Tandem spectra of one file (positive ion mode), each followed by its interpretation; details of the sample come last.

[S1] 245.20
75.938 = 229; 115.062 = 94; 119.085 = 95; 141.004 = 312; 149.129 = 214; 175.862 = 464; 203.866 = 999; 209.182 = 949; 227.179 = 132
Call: Likely inorganic or metal-containing ion. A better scan would help confirm this. Estimated probability 0.78. Observed at 13.7 min.

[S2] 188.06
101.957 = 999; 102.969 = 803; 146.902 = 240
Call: Likely inorganic or metal-containing ion. A better scan would help confirm this. Estimated probability 0.78. Observed at 13.7 min.

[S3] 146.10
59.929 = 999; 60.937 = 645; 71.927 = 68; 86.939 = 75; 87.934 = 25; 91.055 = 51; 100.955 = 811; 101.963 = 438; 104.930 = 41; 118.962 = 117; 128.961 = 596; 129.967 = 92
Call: Likely inorganic or metal-containing ion. Estimated probability 0.80. Observed at 13.7 min.

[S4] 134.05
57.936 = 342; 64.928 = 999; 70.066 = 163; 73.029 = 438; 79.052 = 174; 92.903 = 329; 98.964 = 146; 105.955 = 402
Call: Likely inorganic or metal-containing ion. Estimated probability 0.80. Observed at 13.7 min.

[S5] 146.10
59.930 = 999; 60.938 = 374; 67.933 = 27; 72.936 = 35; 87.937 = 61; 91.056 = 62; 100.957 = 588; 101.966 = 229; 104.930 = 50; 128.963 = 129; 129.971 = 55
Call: Likely inorganic or metal-containing ion. Estimated probability 0.80. Observed at 13.7 min.

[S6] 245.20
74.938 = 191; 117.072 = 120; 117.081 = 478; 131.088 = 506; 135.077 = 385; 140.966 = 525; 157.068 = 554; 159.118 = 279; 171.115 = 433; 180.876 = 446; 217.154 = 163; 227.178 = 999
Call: Likely inorganic or metal-containing ion. A better scan would help confirm this. Estimated probability 0.78. Observed at 13.7 min.

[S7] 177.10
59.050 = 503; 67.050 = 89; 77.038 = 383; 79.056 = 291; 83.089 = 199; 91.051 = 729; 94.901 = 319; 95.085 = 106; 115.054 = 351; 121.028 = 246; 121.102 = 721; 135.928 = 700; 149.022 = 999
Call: Small ions: 95.085 C7H11+, 59.050 C3H7O+. Observed at 13.7 min.

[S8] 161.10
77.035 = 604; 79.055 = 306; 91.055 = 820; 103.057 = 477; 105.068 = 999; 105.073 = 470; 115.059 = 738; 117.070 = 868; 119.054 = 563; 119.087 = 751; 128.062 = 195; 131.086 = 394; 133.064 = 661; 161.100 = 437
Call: Unknown. Observed at 13.7 min.

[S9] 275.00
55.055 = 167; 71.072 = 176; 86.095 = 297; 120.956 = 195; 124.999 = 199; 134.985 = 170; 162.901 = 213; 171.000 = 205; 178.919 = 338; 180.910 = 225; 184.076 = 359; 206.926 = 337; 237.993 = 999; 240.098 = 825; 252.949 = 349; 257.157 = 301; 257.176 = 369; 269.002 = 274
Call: Unassigned. Observed at 13.7 min.

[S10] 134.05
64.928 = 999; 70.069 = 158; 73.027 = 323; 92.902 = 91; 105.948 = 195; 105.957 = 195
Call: Likely inorganic or metal-containing ion. A better scan would help confirm this. Estimated probability 0.78. Observed at 13.7 min.

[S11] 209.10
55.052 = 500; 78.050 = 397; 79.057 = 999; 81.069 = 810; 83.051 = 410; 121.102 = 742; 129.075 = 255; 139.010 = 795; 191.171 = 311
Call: Likely inorganic or metal-containing ion. A better scan would help confirm this. Estimated probability 0.78. Observed at 13.8 min.

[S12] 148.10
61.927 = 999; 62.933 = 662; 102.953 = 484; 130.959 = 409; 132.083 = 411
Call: Likely inorganic or metal-containing ion. Estimated probability 0.80. Observed at 13.7 min.

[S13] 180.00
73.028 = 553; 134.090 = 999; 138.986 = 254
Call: Likely inorganic or metal-containing ion. A better scan would help confirm this. Estimated probability 0.78. Observed at 13.7 min.

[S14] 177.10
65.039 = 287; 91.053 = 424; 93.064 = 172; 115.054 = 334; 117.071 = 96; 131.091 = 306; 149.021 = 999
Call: Small ions: 115.054 C9H7+, 65.039 C5H5+. Observed at 13.8 min.

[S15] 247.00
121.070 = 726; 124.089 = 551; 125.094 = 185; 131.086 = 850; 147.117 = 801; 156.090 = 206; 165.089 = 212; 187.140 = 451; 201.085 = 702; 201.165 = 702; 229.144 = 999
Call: Unknown. Observed at 13.7 min.

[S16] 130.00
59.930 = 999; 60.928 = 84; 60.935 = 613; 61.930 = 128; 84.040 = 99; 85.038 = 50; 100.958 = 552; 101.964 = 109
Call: Likely inorganic or metal-containing ion. Estimated probability 0.80. Observed at 13.8 min.

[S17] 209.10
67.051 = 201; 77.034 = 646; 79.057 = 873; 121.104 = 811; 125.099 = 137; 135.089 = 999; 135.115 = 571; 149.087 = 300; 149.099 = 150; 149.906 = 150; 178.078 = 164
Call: Likely inorganic or metal-containing ion. A better scan would help confirm this. Estimated probability 0.78. Observed at 13.7 min.

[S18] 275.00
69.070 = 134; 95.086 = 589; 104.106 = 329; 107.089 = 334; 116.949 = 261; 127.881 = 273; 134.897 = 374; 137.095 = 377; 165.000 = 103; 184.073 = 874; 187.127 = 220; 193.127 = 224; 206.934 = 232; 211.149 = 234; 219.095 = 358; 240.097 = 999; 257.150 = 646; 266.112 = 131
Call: Likely inorganic or metal-containing ion. A better scan would help confirm this. Estimated probability 0.78. Observed at 13.7 min.

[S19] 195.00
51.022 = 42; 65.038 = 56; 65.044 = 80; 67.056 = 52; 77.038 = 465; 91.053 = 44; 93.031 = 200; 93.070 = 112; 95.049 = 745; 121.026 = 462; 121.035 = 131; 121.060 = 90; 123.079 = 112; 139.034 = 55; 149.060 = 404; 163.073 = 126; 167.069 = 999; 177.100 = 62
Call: No confident match or formula. Observed at 13.7 min.

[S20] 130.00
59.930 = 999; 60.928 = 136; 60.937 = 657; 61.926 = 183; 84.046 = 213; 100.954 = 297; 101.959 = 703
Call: Likely inorganic or metal-containing ion. Estimated probability 0.80. Observed at 13.7 min.

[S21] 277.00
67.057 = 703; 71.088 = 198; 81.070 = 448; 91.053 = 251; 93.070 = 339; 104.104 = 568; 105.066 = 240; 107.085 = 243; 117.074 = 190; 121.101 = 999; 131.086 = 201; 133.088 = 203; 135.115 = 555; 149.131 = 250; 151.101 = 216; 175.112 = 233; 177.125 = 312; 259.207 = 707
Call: Small ions: 93.070 C7H9+. Observed at 13.8 min.

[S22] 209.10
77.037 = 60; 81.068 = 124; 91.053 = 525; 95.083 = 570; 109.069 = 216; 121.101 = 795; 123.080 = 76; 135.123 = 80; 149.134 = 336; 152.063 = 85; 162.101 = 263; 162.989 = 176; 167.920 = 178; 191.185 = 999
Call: Likely inorganic or metal-containing ion. A better scan would help confirm this. Estimated probability 0.78. Observed at 13.7 min.

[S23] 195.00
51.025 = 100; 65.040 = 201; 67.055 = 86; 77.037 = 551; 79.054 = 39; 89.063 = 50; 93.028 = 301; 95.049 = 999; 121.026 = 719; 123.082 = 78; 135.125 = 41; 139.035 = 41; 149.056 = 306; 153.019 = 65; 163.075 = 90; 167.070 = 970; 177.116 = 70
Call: No annotation. Observed at 13.8 min.

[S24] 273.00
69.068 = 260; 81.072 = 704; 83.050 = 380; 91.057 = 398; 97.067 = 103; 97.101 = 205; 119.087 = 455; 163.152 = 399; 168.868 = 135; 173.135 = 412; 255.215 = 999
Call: Likely inorganic or metal-containing ion. A better scan would help confirm this. Estimated probability 0.78. Observed at 13.7 min.

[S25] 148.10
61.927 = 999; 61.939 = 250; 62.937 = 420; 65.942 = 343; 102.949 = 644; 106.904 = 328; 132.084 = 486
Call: Likely inorganic or metal-containing ion. Estimated probability 0.80. Observed at 13.7 min.

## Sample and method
Species: Mus musculus
Instrument: ABI Sciex 5600 TripleTOF
Material: serum
Treatment: none (chow diet)
Genotype: Ahr heterozygous (Ahr+/-)
This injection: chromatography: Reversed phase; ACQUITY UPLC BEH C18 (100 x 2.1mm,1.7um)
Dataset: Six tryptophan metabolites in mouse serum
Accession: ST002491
